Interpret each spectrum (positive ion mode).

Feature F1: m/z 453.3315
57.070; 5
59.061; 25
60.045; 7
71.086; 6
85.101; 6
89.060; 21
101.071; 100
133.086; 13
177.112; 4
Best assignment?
Best ion formula, uncertain: C25H45N2O5+. (p = 0.51). Retention 280 s.
Peaks: 101.071: C4H9N2O+; 85.101: C6H13+; 71.086: C5H11+; 60.045: C2H6NO+; 59.061: C2H7N2+; 57.070: C4H9+

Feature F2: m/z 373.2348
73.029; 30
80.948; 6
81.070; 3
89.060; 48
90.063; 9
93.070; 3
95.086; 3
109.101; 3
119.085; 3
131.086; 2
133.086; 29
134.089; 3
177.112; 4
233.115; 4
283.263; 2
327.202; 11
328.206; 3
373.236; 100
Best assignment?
Best ion formula, uncertain: C23H33O4+. This ion alone may not settle the call. (p = 0.64). Retention 282 s.
Peaks: 373.236: C23H33O4+ (precursor); 131.086: C10H11+; 119.085: C9H11+; 109.101: C8H13+; 95.086: C7H11+; 93.070: C7H9+; 81.070: C6H9+; 73.029: C3H5O2+

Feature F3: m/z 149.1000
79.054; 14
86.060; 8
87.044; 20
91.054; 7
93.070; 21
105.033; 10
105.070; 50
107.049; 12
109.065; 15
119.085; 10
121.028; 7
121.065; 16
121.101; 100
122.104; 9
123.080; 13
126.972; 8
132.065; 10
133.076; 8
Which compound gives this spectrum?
Unassigned. Retention 282 s.

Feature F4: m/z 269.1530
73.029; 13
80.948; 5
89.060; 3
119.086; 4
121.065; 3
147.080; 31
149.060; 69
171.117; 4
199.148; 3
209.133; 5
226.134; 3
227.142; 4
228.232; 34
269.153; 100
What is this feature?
Ion C18H21O2+, likely [M+H]+ of C18H20O2; structure open. (p = 0.82). Retention 283 s.
Peaks: 269.153: C18H21O2+ (precursor); 227.142: C16H19O+ loss of C2H2O; 209.133: C16H17+ loss of C2H4O2; 199.148: C15H19+ loss of C3H2O2; 171.117: C13H15+ loss of C5H6O2; 149.060: C9H9O2+; 147.080: C10H11O+; 121.065: C8H9O+; 119.086: C9H11+; 73.029: C3H5O2+

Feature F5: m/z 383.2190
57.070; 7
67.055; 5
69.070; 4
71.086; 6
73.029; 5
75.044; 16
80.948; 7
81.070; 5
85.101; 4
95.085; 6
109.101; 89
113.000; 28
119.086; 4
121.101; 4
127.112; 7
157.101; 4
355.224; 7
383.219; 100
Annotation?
Ion C22H32NaO4+, likely [M+Na]+ of C22H32O4; structure open. (p = 0.74). Retention 283 s.
Peaks: 383.219: C22H32NaO4+ (precursor); 355.224: C21H32NaO3+ loss of CO; 157.101: C12H13+; 127.112: C8H15O+; 121.101: C9H13+; 119.086: C9H11+; 109.101: C8H13+; 95.085: C7H11+; 85.101: C6H13+; 81.070: C6H9+; 75.044: C3H7O2+; 73.029: C3H5O2+; 71.086: C5H11+; 69.070: C5H9+; 67.055: C5H7+; 57.070: C4H9+

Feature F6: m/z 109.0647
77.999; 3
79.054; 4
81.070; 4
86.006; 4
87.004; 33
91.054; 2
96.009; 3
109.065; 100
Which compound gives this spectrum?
Ion formula C7H9O+; adduct and structure open. Possibly formed in the source. Retention 285 s.

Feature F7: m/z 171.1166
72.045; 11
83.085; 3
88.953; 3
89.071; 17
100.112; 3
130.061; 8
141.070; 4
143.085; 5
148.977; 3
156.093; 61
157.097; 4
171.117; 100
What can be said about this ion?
Best ion formula, uncertain: C13H15+. (p = 0.83). Retention 286 s.
Peaks: 171.117: C13H15+ (precursor); 156.093: C12H12+•; 143.085: C11H11+ loss of C2H4; 141.070: C11H9+ loss of C2H6; 83.085: C6H11+ loss of C7H4

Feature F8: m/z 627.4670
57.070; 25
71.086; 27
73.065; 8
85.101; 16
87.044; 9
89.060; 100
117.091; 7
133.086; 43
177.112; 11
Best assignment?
[M+H]+ of C32H66O11; a weak lead is CCCCCCCCCCCCOCCOCCOCCOCCOCCOCCOCCOCCOCCOCCO or something close to it. Likely class: Organooxygen compounds. (p = 0.54). Retention 293 s.
Ranked candidates for C32H66O11 [M+H]+: CCCCCCCCCCCCOCCOCCOCCOCCOCCOCCOCCOCCOCCOCCO (54%); other (46%)
Peaks: 177.112: C8H17O4+; 133.086: C6H13O3+; 117.091: C6H13O2+; 89.060: C4H9O2+; 87.044: C4H7O2+; 85.101: C6H13+; 73.065: C4H9O+; 71.086: C5H11+; 57.070: C4H9+

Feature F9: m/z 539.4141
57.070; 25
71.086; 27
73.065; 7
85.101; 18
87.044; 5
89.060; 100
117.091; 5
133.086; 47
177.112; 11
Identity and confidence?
Likely Octaethylene glycol monododecyl ether, CCCCCCCCCCCCOCCOCCOCCOCCOCCOCCOCCOCCO or a close isomer (C28H58O9, [M+H]+). Likely class: Organooxygen compounds. (p = 0.71). Retention 294 s.
Ranked candidates for C28H58O9 [M+H]+: Octaethylene glycol monododecyl ether, CCCCCCCCCCCCOCCOCCOCCOCCOCCOCCOCCOCCO (71%); other (29%)
Peaks: 177.112: C8H17O4+; 133.086: C6H13O3+; 117.091: C6H13O2+; 89.060: C4H9O2+; 87.044: C4H7O2+; 85.101: C6H13+; 73.065: C4H9O+; 71.086: C5H11+; 57.070: C4H9+

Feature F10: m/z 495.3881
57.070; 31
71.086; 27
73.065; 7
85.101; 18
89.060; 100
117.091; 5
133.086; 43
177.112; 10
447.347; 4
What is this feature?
[M+H]+ of C26H54O8; a weak lead is Dodecylheptaglycol, CCCCCCCCCCCCOCCOCCOCCOCCOCCOCCOCCO or something close to it. Likely class: Organooxygen compounds. (p = 0.51). Retention 295 s.
Ranked candidates for C26H54O8 [M+H]+: Dodecylheptaglycol, CCCCCCCCCCCCOCCOCCOCCOCCOCCOCCOCCO (51%); other (49%)
Peaks: 177.112: C8H17O4+; 133.086: C6H13O3+; 117.091: C6H13O2+; 89.060: C4H9O2+; 85.101: C6H13+; 73.065: C4H9O+; 71.086: C5H11+; 57.070: C4H9+

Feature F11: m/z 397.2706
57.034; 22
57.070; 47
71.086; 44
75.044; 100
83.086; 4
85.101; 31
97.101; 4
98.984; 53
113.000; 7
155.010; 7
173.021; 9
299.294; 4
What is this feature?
A weak lead: LPA O-16:0, C19H41O6P, [M+H]+. (p = 0.53). Retention 295 s.
Peaks: 299.294: C19H39O2+ loss of H3PO4; 173.021: C3H10O6P+; 155.010: C3H8O5P+; 113.000: CH6O4P+; 98.984: H4O4P+; 97.101: C7H13+; 85.101: C6H13+; 83.086: C6H11+; 75.044: C3H7O2+; 71.086: C5H11+; 57.070: C4H9+; 57.034: C3H5O+

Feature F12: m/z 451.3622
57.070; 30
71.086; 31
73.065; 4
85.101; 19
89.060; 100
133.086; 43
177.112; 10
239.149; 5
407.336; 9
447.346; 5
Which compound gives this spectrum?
[M+H]+ of C24H50O7; a weak lead is Hexaethylene glycol monododecyl ether, CCCCCCCCCCCCOCCOCCOCCOCCOCCOCCO or something close to it. Likely class: Organooxygen compounds. (p = 0.55). Retention 296 s.
Ranked candidates for C24H50O7 [M+H]+: Hexaethylene glycol monododecyl ether, CCCCCCCCCCCCOCCOCCOCCOCCOCCOCCO (55%); other (45%)
Peaks: 407.336: C22H47O6+ loss of C2H4O; 239.149: C10H23O6+; 85.101: C6H13+; 73.065: C4H9O+; 71.086: C5H11+; 57.070: C4H9+

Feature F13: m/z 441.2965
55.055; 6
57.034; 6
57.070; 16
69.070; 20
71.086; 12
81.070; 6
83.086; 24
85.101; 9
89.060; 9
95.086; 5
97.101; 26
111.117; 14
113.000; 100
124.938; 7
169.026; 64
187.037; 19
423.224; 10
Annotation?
Best ion formula, uncertain: C28H41O4+. A better scan would help confirm this. Some main peaks are unassigned, so the spectrum may be mixed. Retention 298 s.

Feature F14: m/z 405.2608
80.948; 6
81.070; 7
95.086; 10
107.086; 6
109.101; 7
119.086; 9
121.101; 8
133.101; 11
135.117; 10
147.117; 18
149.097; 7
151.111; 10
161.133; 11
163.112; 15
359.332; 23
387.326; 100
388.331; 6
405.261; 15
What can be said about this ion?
Best ion formula, uncertain: C22H38NaO5+. This ion alone may not settle the call. Some main peaks are unassigned, so the spectrum may be mixed. Retention 302 s.

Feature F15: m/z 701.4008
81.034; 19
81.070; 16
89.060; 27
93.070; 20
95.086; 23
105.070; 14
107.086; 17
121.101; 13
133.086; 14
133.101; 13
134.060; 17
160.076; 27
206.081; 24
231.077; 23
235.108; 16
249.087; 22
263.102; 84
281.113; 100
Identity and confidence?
[M+H]+ of C38H56N2O10; a weak lead is COC(=O)NCC=Cc1nc(CCC=CC(=O)OC2CC3CC(=O)OC(C=CCC(C)C)CC4CCC(C)C(CC(OC)CC(C2)O3)O4)co1 or something close to it. (p = 0.52). Retention 302 s.
Ranked candidates for C38H56N2O10 [M+H]+: COC(=O)NCC=Cc1nc(CCC=CC(=O)OC2CC3CC(=O)OC(C=CCC(C)C)CC4CCC(C)C(CC(OC)CC(C2)O3)O4)co1 (18%); COC(=O)NCC=Cc1nc(CCC=CC(=O)OC2CC3CC(=O)OCC(C=CCC(C)C)CC4CCCC(CC(OC)CC(C2)O3)O4)co1 (6%); CCC(C)C=CC1CC2CCC(C)C(CC(OC)CC3CC(OC(=O)C=CCCc4coc(C=CCNC(=O)OC)n4)CC(CC(=O)O1)O3)O2 (5%); other (71%)
Peaks: 281.113: C13H17N2O5+; 263.102: C13H15N2O4+; 249.087: C12H13N2O4+; 235.108: C12H15N2O3+; 231.077: C12H11N2O3+; 206.081: C11H12NO3+; 160.076: C10H10NO+; 134.060: C8H8NO+; 133.101: C10H13+; 121.101: C9H13+; 107.086: C8H11+; 105.070: C8H9+; 95.086: C7H11+; 93.070: C7H9+; 81.070: C6H9+; 81.034: C5H5O+

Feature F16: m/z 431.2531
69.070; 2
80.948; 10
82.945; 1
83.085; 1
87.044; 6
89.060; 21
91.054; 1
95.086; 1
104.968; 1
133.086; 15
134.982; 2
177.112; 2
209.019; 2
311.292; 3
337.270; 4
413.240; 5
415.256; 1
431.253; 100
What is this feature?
Low-mass fragments fit 95.086 C7H11+, 91.054 C7H7+, 89.060 C4H9O2+, 87.044 C4H7O2+, 83.085 C6H11+, 69.070 C5H9+. Retention 307 s.

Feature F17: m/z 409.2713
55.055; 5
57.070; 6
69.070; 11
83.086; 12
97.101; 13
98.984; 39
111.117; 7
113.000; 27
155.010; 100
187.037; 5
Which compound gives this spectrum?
Ion C20H42O6P+, likely [M+H]+ of C20H41O6P; structure open. (p = 0.85). Retention 310 s.
Peaks: 187.037: C4H12O6P+; 155.010: C3H8O5P+; 113.000: CH6O4P+; 111.117: C8H15+; 98.984: H4O4P+; 97.101: C7H13+; 83.086: C6H11+; 69.070: C5H9+; 57.070: C4H9+; 55.055: C4H7+

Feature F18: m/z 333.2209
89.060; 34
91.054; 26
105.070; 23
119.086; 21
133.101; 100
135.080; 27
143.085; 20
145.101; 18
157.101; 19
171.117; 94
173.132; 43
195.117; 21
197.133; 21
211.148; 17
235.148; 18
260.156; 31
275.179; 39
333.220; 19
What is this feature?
Candidate ion formulas, none certain: C24H29O+, score 0.87. Assuming C24H29O+: assigned ions: 275.179 C21H23+, 235.148 C18H19+, 211.148 C16H19+, 197.133 C15H17+, 195.117 C15H15+, 173.132 C13H17+, 171.117 C13H15+, 157.101 C12H13+, 145.101 C11H13+, 143.085 C11H11+, 135.080 C9H11O+, 133.101 C10H13+, 119.086 C9H11+, 105.070 C8H9+, 91.054 C7H7+. Retention 311 s.

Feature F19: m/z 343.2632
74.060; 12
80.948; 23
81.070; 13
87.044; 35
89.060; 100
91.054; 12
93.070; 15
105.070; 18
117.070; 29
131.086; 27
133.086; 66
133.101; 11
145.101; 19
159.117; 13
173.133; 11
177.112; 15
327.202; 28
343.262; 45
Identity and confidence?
Best ion formula, uncertain: C23H35O2+. (p = 0.63). Retention 311 s.
Peaks: 343.262: C23H35O2+ (precursor); 173.133: C13H17+; 159.117: C12H15+; 145.101: C11H13+; 133.101: C10H13+; 131.086: C10H11+; 117.070: C9H9+; 105.070: C8H9+; 93.070: C7H9+; 91.054: C7H7+; 87.044: C4H7O2+; 81.070: C6H9+

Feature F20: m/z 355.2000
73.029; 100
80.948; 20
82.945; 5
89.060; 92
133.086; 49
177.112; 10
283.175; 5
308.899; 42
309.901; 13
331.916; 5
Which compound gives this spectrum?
Low-mass fragments fit 89.060 C4H9O2+, 73.029 C3H5O2+. Retention 311 s.

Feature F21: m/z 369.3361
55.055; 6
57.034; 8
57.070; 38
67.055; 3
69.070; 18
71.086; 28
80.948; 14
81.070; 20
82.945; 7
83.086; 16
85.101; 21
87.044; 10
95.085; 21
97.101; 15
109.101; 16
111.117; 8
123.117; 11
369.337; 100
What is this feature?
Likely the lipid MG 20:0 (C23H46O4, [M+H-H2O]+). (p = 0.79). Retention 312 s.
Peaks: 369.337: C23H45O3+ (precursor); 123.117: C9H15+; 111.117: C8H15+; 109.101: C8H13+; 97.101: C7H13+; 95.085: C7H11+; 87.044: C4H7O2+; 85.101: C6H13+; 83.086: C6H11+; 81.070: C6H9+; 71.086: C5H11+; 69.070: C5H9+; 67.055: C5H7+; 57.070: C4H9+; 57.034: C3H5O+; 55.055: C4H7+

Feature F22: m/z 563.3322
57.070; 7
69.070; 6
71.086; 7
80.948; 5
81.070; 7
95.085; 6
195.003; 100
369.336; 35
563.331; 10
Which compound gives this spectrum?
A weak lead: LPG 20:0, C26H53O9P, [M+Na]+. (p = 0.50). Retention 312 s.
Peaks: 563.331: C26H53NaO9P+ (precursor); 369.336: C23H45O3+; 195.003: C3H9NaO6P+; 95.085: C7H11+; 81.070: C6H9+; 71.086: C5H11+; 69.070: C5H9+; 57.070: C4H9+

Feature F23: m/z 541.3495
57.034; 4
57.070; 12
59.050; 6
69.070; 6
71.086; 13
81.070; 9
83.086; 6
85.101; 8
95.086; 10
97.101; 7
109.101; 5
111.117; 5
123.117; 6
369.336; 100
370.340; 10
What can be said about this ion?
Likely the lipid LPG 20:0 (C26H53O9P, [M+H]+). (p = 0.75). Retention 313 s.
Peaks: 369.336: C23H45O3+; 123.117: C9H15+; 111.117: C8H15+; 109.101: C8H13+; 97.101: C7H13+; 95.086: C7H11+; 85.101: C6H13+; 83.086: C6H11+; 81.070: C6H9+; 71.086: C5H11+; 69.070: C5H9+; 59.050: C3H7O+; 57.070: C4H9+; 57.034: C3H5O+

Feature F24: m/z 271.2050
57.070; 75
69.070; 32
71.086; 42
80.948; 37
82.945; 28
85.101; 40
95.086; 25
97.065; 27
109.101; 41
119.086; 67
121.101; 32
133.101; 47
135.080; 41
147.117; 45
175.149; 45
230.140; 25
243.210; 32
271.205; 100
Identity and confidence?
Best ion formula, uncertain: C19H27O+. (p = 0.75). Retention 314 s.
Ranked candidates for C19H26O [M+H]+: CC12CCc3occc3C1CCC13CCC(CCC12)C3 (8%); CC(C=CC=C(C)C=CC1=C(C)CCCC1C)=CC=O (3%); CC1CCC2(C)C=CCCC2C1(C)C=Cc1ccoc1 (3%); other (86%)
Peaks: 271.205: C19H27O+ (precursor); 243.210: C18H27+ loss of CO; 175.149: C13H19+ loss of C6H8O; 147.117: C11H15+; 135.080: C9H11O+; 133.101: C10H13+; 121.101: C9H13+; 119.086: C9H11+; 109.101: C8H13+; 97.065: C6H9O+; 95.086: C7H11+; 85.101: C6H13+; 71.086: C5H11+; 69.070: C5H9+; 57.070: C4H9+

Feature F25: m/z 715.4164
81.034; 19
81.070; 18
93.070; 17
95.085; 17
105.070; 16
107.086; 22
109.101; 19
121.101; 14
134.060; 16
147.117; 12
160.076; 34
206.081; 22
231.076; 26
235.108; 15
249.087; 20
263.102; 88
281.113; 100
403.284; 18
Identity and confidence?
Low-mass fragments fit 147.117 C11H15+, 121.101 C9H13+, 109.101 C8H13+, 107.086 C8H11+, 105.070 C8H9+, 95.085 C7H11+, 93.070 C7H9+, 81.070 C6H9+, 81.034 C5H5O+. Candidate ion formulas, none certain: C39H59N2O10+, score 0.08. Retention 314 s.

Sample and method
Source given for the study: environmental samples
Instrument: Q Exactive
Preparation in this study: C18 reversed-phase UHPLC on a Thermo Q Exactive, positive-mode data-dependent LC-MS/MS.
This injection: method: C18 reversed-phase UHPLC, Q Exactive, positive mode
Data set: EMP 500 Metabolomics
Keywords: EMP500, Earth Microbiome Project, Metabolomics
